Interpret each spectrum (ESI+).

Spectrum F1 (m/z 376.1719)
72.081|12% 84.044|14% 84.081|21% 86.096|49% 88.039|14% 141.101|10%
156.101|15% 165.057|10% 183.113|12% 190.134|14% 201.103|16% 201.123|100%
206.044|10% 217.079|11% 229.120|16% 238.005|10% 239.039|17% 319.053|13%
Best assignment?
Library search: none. Formula: undetermined. Low-mass fragments fit 88.039 C3H6NO2+, 86.096 C5H12N+, 84.081 C5H10N+, 84.044 C4H6NO+, 72.081 C4H10N+. Commonly read as 86.096 (leucine or isoleucine immonium), 84.081 (lysine or pipecolate immonium), though other structures fit.

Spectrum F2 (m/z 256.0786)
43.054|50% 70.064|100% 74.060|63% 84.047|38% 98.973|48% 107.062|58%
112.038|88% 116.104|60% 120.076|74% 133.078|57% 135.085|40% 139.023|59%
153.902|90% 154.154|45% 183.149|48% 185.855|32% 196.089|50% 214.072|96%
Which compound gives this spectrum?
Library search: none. Formula: undetermined. Low-mass fragments fit 74.060 C3H8NO+, 43.054 C3H7+.

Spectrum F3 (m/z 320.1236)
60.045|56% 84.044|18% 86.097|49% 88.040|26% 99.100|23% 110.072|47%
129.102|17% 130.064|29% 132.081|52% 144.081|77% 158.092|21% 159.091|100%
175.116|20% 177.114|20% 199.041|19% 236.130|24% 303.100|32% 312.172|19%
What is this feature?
Likely formula C15H17N3O5 ([M+H]+, ion C15H18N3O5+). Confidence 0.81.
Chance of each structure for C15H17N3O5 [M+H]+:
37% Tryptophyl-Aspartate, NC(Cc1c[nH]c2ccccc12)C(=O)NC(CC(=O)O)C(=O)O
11% aspartyltryptophan, NC(CC(=O)O)C(=O)NC(Cc1c[nH]c2ccccc12)C(=O)O
4% CC(NC(=O)C(N)Cc1c[nH]c2ccccc12)(C(=O)O)C(=O)O (in silico)
48% something else
Fragment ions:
60.045 C2H6NO+
84.044 C4H6NO+
86.097 C5H12N+
88.040 C3H6NO2+
110.072 C5H8N3+
129.102 C6H13N2O+
132.081 C9H10N+
144.081 C10H10N+
158.092 C6H12N3O2+
159.091 C10H11N2+
177.114 C11H15NO+•

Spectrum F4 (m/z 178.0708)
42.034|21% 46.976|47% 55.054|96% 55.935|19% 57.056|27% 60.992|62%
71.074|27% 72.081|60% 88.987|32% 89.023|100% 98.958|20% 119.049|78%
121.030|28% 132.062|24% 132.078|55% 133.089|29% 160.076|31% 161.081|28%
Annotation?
Likely formula C6H11NO5 ([M+H]+, ion C6H12NO5+).

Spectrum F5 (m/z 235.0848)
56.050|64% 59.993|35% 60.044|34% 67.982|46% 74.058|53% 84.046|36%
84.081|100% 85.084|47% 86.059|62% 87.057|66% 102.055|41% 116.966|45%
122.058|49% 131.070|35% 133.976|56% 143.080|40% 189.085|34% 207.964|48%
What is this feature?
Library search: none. Formula: undetermined. Low-mass fragments fit 102.055 C4H8NO2+, 86.059 C4H8NO+, 84.081 C5H10N+, 60.044 C2H6NO+. Commonly read as 84.081 (lysine or pipecolate immonium), though other structures fit.

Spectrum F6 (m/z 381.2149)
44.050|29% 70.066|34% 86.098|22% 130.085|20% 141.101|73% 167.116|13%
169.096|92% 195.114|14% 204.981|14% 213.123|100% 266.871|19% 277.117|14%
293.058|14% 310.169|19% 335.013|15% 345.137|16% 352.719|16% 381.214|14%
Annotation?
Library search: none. Formula: undetermined. Low-mass fragments fit 44.050 C2H6N+.

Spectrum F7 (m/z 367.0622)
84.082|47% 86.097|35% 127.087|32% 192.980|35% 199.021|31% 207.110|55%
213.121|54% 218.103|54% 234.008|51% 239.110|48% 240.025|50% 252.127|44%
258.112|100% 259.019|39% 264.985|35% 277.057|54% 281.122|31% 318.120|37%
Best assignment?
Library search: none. Formula: undetermined. Low-mass fragments fit 127.087 C6H11N2O+.

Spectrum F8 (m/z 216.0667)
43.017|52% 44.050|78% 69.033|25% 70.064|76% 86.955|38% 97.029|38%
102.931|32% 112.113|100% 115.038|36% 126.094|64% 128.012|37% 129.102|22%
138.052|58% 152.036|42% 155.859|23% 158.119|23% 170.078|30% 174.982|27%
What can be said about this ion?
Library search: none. Formula: undetermined. Low-mass fragments fit 97.029 C5H5O2+, 70.064 C4H8N+, 44.050 C2H6N+, 43.017 C2H3O+. Commonly read as 70.064 (proline immonium), though other structures fit.

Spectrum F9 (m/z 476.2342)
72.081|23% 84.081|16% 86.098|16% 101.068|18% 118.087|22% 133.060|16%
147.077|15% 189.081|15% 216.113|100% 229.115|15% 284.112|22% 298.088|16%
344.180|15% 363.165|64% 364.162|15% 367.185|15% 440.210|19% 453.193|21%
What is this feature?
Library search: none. Formula: undetermined. Low-mass fragments fit 84.081 C5H10N+, 72.081 C4H10N+. Commonly read as 84.081 (lysine or pipecolate immonium), though other structures fit.

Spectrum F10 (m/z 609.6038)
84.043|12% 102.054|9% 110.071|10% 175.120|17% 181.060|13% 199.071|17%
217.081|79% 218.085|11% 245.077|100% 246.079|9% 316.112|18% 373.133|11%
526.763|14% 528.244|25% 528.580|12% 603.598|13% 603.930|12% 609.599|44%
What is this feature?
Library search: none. Formula: undetermined. Low-mass fragments fit 110.071 C5H8N3+, 102.054 C4H8NO2+, 84.043 C4H6NO+.

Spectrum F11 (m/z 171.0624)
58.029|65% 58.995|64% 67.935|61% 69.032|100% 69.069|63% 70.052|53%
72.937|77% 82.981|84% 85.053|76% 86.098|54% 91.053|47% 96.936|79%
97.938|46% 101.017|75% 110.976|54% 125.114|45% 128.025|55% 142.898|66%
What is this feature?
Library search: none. Formula: undetermined. Low-mass fragments fit 69.069 C5H9+.

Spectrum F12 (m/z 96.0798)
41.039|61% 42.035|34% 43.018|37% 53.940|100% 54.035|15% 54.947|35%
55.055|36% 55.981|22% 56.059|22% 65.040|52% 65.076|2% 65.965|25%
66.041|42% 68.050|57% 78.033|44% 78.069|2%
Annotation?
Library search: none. Formula: undetermined. Low-mass fragments fit 68.050 C4H6N+, 55.055 C4H7+, 41.039 C3H5+.

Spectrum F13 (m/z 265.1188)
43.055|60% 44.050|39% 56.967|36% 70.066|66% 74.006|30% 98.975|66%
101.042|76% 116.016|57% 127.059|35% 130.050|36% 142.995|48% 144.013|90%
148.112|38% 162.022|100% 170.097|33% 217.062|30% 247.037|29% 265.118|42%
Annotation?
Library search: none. Formula: undetermined. Low-mass fragments fit 148.112 C10H14N+, 130.050 C5H8NO3+, 44.050 C2H6N+.

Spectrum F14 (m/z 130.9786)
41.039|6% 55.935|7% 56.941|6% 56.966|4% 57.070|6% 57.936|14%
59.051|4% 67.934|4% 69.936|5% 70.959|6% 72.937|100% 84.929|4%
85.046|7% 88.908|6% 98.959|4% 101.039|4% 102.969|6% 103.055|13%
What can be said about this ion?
Probably not a sample metabolite as such: iron adduct ion, FeC3H7O2+. Confidence 0.95.

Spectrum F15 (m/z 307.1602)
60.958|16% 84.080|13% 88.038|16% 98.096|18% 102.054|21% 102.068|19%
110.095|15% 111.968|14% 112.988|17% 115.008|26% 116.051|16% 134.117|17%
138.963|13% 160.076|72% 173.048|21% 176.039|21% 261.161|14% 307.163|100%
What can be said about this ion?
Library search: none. Formula: undetermined. Low-mass fragments fit 134.117 C6H16NO2+, 102.054 C4H8NO2+, 98.096 C6H12N+, 84.080 C5H10N+. Commonly read as 84.080 (lysine or pipecolate immonium), though other structures fit.

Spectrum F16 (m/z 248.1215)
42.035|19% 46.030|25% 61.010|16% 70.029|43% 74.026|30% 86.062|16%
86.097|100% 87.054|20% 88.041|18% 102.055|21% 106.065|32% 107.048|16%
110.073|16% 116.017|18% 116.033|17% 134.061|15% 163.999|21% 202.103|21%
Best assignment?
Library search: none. Formula: undetermined. Low-mass fragments fit 106.065 C7H8N+.

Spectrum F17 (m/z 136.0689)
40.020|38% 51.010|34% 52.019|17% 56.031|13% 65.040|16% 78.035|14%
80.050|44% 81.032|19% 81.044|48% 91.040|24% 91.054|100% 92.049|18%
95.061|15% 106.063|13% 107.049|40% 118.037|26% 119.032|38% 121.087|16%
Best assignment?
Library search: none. Formula: undetermined.

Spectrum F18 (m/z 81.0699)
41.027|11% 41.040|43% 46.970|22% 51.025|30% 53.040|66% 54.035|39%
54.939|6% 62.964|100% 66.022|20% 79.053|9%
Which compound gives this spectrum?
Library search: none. Formula: undetermined. Precursor loses C2H4 to 53.040. Low-mass fragments fit 79.053 C6H7+.

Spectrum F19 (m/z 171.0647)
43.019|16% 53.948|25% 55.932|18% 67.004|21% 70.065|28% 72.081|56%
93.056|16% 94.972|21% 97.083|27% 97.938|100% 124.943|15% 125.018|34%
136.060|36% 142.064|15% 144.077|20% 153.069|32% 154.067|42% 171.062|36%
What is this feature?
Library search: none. Formula: undetermined.

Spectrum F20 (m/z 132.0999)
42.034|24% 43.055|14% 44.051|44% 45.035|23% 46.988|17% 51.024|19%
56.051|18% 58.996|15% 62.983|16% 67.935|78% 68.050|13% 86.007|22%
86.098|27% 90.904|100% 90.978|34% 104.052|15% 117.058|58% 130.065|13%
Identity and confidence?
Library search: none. Formula: undetermined.

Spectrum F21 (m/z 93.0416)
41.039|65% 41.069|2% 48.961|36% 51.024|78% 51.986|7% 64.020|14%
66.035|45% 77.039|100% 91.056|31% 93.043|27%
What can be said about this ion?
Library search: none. Formula: undetermined. Low-mass fragments fit 41.039 C3H5+.

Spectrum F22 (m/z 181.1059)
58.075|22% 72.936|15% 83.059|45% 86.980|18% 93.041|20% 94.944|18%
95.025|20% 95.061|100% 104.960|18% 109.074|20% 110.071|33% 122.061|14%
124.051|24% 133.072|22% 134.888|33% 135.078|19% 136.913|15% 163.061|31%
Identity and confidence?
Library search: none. Formula: undetermined. Low-mass fragments fit 83.059 C4H7N2+.

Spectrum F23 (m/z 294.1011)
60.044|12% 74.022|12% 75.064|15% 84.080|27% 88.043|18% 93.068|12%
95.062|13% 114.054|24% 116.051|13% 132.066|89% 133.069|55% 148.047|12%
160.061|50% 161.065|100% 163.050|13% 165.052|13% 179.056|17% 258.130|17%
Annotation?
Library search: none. Formula: undetermined. Low-mass fragments fit 114.054 C5H8NO2+, 84.080 C5H10N+, 60.044 C2H6NO+. Commonly read as 84.080 (lysine or pipecolate immonium), though other structures fit.

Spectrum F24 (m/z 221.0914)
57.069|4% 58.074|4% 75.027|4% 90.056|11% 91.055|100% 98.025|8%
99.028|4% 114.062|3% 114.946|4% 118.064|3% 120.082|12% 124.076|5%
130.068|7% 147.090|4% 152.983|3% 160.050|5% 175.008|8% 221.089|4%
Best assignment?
Best ion formula, uncertain: C11H13N2O3+.

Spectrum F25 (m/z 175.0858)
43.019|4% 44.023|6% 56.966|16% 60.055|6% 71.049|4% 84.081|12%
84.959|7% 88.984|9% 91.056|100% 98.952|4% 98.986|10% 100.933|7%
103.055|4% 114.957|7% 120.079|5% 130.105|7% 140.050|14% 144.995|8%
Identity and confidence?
Best ion formula, uncertain: C10H11N2O+. May be an in-source fragment.

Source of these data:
Organism or sample type: Homo sapiens
Mass spectrometer: 6545 Q-TOF LC/MS
Project: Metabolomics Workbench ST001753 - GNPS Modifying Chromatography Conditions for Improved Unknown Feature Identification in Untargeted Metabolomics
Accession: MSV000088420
